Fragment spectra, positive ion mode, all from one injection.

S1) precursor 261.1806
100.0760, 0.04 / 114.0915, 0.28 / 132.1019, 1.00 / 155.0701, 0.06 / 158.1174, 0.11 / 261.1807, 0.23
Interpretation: Tentative composition C12H25N2O4+. Confidence 0.85. RT = 0.3 min.
Fragment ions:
  114.0915: C6H12NO+ (loss of C6H13NO3)
  132.1019: C6H14NO2+ (loss of C6H11NO2)
  158.1174: C8H16NO2+ (loss of C4H9NO2)
  261.1807: C12H25N2O4+ (precursor)

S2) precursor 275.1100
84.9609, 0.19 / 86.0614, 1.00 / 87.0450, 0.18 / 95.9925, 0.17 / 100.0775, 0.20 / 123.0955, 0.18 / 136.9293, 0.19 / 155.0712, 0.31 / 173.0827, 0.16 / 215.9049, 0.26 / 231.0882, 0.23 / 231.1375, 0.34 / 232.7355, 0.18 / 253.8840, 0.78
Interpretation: By mass alone: 87.0450 C4H7O2+, 86.0614 C4H8NO+. RT = 0.6 min

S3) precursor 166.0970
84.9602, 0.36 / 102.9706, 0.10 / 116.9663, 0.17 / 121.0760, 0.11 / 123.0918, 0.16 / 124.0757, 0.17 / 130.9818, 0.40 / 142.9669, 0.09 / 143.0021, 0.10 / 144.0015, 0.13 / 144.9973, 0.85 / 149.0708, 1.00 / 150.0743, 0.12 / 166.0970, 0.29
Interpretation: Ion C8H12N3O+, likely [M+H]+ of C8H11N3O; structure open. Much of the strong signal is not assigned to this ion. RT = 0.6 min

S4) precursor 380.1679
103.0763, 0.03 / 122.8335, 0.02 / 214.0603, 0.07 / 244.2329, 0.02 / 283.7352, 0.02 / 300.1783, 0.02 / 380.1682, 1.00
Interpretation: Ion C18H23N5NaO3+, likely [M+Na]+ of C18H23N5O3; structure open. Another ion of the same compound would help confirm this. Confidence 0.78. RT = 1.7 min.
Fragment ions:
  103.0763: C5H11O2+
  380.1682: C18H23N5NaO3+ (precursor)

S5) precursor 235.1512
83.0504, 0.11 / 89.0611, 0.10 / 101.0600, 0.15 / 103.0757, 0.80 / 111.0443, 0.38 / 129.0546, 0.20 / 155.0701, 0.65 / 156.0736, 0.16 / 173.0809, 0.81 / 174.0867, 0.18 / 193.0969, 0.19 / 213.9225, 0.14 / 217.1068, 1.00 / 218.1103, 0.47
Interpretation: By mass alone: 89.0611 C4H9O2+. RT = 3.3 min

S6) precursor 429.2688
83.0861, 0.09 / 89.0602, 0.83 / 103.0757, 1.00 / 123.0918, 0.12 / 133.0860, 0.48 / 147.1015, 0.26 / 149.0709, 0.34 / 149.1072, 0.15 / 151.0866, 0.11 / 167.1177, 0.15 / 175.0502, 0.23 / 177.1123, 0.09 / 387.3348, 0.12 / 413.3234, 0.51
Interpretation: By mass alone: 89.0602 C4H9O2+, 83.0861 C6H11+. RT = 7.7 min

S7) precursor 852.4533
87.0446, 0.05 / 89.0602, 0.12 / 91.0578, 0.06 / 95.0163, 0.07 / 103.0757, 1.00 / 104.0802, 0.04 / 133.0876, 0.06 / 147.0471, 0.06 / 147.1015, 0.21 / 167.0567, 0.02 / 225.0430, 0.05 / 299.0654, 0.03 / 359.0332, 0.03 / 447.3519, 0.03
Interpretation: By mass alone: 89.0602 C4H9O2+, 87.0446 C4H7O2+. RT = 10.7 min

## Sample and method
Organism: Homo sapiens
Mass spectrometer: Q Exactive
Preparation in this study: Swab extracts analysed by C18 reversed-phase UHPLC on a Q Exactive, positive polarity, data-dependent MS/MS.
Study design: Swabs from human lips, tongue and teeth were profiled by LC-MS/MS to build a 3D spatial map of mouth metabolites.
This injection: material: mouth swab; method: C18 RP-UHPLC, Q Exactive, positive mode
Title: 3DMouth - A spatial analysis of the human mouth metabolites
